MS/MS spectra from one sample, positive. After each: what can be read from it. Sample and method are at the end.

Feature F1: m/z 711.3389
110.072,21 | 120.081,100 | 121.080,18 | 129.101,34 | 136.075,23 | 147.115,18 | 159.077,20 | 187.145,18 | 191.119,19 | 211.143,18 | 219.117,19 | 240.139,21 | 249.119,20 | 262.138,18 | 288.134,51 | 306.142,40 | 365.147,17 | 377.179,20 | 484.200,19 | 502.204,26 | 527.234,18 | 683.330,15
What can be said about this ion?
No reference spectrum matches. No formula scored well. Fragments with one fitting formula: 120.081 C8H10N+. Commonly read as 120.081 (phenylalanine immonium), though other structures fit. RT = 240 s

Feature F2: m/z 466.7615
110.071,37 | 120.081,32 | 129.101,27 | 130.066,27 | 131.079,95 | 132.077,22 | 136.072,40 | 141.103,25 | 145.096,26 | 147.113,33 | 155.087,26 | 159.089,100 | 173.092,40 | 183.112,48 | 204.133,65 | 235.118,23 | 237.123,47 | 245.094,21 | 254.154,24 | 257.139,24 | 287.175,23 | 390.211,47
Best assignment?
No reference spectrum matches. No formula scored well. Fragments with one fitting formula: 145.096 C6H13N2O2+, 130.066 C9H8N+, 120.081 C8H10N+. Commonly read as 130.066 (indole methylene), 120.081 (phenylalanine immonium), though other structures fit. RT = 248 s

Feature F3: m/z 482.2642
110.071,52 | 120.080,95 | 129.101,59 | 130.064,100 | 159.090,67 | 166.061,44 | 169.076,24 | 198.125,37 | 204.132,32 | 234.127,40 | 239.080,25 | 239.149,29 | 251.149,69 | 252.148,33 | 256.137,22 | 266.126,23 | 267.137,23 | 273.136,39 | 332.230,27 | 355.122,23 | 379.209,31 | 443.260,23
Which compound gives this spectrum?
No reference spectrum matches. Candidate ion formulas, none certain: C27H36N3O5+ 0.23. RT = 289 s

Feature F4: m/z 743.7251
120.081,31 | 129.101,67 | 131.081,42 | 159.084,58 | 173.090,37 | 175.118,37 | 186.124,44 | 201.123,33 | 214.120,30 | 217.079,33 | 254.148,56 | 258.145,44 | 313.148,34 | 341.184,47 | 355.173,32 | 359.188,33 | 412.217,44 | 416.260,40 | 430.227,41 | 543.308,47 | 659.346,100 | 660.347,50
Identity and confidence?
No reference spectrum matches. No formula scored well. Fragments with one fitting formula: 120.081 C8H10N+. Commonly read as 120.081 (phenylalanine immonium), though other structures fit. RT = 294 s

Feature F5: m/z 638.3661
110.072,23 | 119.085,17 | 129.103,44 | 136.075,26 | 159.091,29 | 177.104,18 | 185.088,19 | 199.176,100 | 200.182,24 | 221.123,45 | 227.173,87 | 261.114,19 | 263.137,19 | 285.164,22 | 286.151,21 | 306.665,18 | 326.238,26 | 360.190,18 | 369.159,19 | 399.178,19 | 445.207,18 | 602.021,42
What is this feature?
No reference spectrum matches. No formula scored well. Fragments with one fitting formula: 129.103 C6H13N2O+. RT = 296 s

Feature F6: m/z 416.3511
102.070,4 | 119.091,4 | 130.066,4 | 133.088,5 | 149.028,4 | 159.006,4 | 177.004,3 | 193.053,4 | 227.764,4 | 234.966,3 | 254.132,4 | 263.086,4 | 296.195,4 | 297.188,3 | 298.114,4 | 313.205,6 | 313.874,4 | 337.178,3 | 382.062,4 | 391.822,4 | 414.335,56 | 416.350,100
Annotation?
Tentative composition C27H46NO2+. RT = 307 s

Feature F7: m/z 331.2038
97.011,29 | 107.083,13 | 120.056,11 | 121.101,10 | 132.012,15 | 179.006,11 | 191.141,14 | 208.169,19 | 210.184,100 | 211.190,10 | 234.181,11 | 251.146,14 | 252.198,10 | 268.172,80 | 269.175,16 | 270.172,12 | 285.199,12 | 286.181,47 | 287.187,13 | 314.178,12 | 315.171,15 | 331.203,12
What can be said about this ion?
The ion is C16H31N2O3S+. Class: Carboxylic acids and derivatives. This scan alone may not settle the call. RT = 307 s.
Peak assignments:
97.011 C5H5S+
107.083 C3H11N2O2+
121.101 C9H13+
132.012 C4H6NO2S+
208.169 C13H22NO+
210.184 C13H24NO+
251.146 C15H23OS+ loss of CH8N2O2
268.172 C15H26NOS+ loss of CH5NO2
285.199 C15H29N2OS+ loss of CH2O2
314.178 C16H28NO3S+ loss of NH3
315.171 C15H27N2O3S+ loss of CH4
331.203 C16H31N2O3S+ precursor

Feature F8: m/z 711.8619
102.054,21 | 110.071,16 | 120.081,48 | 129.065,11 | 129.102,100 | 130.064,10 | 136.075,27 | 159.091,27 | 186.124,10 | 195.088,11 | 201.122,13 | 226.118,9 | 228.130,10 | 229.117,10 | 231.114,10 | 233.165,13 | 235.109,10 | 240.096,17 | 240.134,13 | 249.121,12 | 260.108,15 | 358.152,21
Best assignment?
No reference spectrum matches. No formula scored well. Fragments with one fitting formula: 120.081 C8H10N+, 102.054 C4H8NO2+. Commonly read as 120.081 (phenylalanine immonium), though other structures fit. RT = 321 s

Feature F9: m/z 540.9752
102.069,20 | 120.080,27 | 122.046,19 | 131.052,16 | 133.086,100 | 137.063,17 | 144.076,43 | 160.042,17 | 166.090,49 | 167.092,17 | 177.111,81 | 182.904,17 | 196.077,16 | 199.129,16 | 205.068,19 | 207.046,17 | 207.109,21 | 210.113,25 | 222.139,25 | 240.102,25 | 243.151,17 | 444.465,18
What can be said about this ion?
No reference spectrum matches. No formula scored well. Fragments with one fitting formula: 144.076 C5H10N3O2+, 120.080 C8H10N+. Commonly read as 120.080 (phenylalanine immonium), though other structures fit. RT = 324 s

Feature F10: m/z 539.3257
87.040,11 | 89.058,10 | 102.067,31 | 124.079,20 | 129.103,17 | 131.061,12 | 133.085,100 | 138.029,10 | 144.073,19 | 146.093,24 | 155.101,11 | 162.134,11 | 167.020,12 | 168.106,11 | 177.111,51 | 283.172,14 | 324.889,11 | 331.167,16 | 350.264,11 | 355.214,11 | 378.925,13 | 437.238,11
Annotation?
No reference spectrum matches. No formula scored well. Fragments with one fitting formula: 138.029 C5H4N3O2+, 89.058 C4H9O2+. RT = 325 s

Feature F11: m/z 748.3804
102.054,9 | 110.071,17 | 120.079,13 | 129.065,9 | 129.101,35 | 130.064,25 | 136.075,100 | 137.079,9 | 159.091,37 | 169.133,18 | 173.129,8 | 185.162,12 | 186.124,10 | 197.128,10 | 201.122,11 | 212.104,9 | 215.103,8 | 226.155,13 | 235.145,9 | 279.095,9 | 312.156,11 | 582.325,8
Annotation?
Tentative composition C42H50N7O6+. RT = 328 s.
Peak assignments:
110.071 C5H8N3+
129.065 C5H9N2O2+
129.101 C6H13N2O+
130.064 C9H8N+
136.075 C8H10NO+
159.091 C10H11N2+
169.133 C9H17N2O+
173.129 C8H17N2O2+
186.124 C8H16N3O2+
197.128 C10H17N2O2+
201.122 C9H17N2O3+
212.104 C9H14N3O3+
226.155 C11H20N3O2+
235.145 C13H19N2O2+

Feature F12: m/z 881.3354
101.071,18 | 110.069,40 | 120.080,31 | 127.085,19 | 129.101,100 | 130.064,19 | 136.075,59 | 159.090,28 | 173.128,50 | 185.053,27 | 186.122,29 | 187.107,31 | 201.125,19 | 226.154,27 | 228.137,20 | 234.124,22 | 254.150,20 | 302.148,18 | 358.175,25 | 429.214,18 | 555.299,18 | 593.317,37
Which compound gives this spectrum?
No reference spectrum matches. No formula scored well. Fragments with one fitting formula: 120.080 C8H10N+, 101.071 C4H9N2O+. Commonly read as 120.080 (phenylalanine immonium), though other structures fit. RT = 329 s

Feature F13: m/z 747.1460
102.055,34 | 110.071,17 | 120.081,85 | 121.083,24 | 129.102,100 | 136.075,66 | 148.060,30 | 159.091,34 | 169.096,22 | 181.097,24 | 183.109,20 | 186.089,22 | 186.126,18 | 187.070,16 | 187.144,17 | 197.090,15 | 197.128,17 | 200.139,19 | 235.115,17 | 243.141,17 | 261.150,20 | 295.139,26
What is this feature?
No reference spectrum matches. No formula scored well. Fragments with one fitting formula: 159.091 C10H11N2+, 120.081 C8H10N+, 102.055 C4H8NO2+. Commonly read as 159.091 (tryptophan immonium), 120.081 (phenylalanine immonium), though other structures fit. RT = 357 s

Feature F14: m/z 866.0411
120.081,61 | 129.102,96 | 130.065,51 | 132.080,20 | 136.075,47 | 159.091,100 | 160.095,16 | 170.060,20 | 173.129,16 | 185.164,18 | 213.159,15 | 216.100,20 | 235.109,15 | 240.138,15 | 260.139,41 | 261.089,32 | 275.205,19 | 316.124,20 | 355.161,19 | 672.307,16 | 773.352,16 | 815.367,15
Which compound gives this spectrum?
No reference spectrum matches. No formula scored well. Fragments with one fitting formula: 130.065 C9H8N+, 120.081 C8H10N+. Commonly read as 130.065 (indole methylene), 120.081 (phenylalanine immonium), though other structures fit. RT = 362 s

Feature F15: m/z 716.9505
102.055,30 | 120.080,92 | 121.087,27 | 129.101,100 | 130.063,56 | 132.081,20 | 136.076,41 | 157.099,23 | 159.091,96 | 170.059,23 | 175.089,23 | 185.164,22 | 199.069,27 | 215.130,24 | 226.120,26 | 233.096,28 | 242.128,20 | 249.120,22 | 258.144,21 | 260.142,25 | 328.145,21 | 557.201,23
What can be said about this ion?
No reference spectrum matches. No formula scored well. Fragments with one fitting formula: 132.081 C9H10N+, 102.055 C4H8NO2+. RT = 362 s

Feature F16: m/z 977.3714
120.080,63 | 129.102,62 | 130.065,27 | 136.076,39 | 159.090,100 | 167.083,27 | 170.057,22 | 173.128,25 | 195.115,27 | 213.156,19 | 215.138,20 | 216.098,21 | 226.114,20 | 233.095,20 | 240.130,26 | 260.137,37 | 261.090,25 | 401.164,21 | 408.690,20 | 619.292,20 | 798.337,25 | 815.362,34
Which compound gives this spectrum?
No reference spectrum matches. No formula scored well. Fragments with one fitting formula: 130.065 C9H8N+, 120.080 C8H10N+. Commonly read as 130.065 (indole methylene), 120.080 (phenylalanine immonium), though other structures fit. RT = 364 s

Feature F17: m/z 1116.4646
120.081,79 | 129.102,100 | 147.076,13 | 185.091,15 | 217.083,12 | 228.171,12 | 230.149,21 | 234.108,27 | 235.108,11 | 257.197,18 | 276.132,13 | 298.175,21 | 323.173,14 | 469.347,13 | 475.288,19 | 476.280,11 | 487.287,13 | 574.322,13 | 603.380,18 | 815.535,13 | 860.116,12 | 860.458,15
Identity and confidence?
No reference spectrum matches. No formula scored well. Fragments with one fitting formula: 120.081 C8H10N+. Commonly read as 120.081 (phenylalanine immonium), though other structures fit. RT = 387 s

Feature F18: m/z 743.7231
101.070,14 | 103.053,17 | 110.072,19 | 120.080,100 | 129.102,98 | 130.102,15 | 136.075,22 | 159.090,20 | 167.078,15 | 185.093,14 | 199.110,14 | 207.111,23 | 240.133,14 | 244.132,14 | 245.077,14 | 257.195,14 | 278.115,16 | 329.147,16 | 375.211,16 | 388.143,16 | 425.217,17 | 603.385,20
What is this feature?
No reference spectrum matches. Candidate ion formulas, none certain: C45H95N2O5+ 0.19. Fragments with one fitting formula: 101.070 C4H9N2O+. RT = 388 s

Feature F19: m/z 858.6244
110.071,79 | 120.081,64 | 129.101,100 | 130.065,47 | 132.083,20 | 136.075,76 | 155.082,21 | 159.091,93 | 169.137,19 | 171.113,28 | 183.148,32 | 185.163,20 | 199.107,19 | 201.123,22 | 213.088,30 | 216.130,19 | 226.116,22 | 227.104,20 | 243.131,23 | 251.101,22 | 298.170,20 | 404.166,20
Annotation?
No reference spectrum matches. No formula scored well. Fragments with one fitting formula: 130.065 C9H8N+, 120.081 C8H10N+. Commonly read as 130.065 (indole methylene), 120.081 (phenylalanine immonium), though other structures fit. RT = 391 s

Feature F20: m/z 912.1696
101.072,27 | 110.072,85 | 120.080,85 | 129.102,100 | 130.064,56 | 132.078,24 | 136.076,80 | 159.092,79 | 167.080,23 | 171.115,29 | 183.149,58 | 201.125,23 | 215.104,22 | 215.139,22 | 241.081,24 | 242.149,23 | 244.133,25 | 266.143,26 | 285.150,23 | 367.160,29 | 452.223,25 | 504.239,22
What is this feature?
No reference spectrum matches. No formula scored well. Fragments with one fitting formula: 101.072 C4H9N2O+. RT = 392 s

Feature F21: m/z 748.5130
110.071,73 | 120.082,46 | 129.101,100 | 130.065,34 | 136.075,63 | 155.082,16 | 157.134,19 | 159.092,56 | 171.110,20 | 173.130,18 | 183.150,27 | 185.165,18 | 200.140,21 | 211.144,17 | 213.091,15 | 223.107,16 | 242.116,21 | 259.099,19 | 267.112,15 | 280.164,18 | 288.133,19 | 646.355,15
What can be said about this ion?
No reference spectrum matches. No formula scored well. Fragments with one fitting formula: 130.065 C9H8N+, 120.082 C8H10N+. Commonly read as 130.065 (indole methylene), 120.082 (phenylalanine immonium), though other structures fit. RT = 393 s

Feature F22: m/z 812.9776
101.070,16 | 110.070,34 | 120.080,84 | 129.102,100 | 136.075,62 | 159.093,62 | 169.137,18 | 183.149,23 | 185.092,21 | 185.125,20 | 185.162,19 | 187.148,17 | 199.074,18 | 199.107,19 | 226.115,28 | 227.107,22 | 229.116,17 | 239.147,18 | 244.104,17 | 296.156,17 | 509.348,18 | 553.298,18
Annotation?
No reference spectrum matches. No formula scored well. Fragments with one fitting formula: 101.070 C4H9N2O+. RT = 393 s

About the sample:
Sample origin: Homo sapiens
Mass spectrometer: maXis
Material: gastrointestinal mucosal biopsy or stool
Method: aqueous extract, maXis
Title: Human dataset
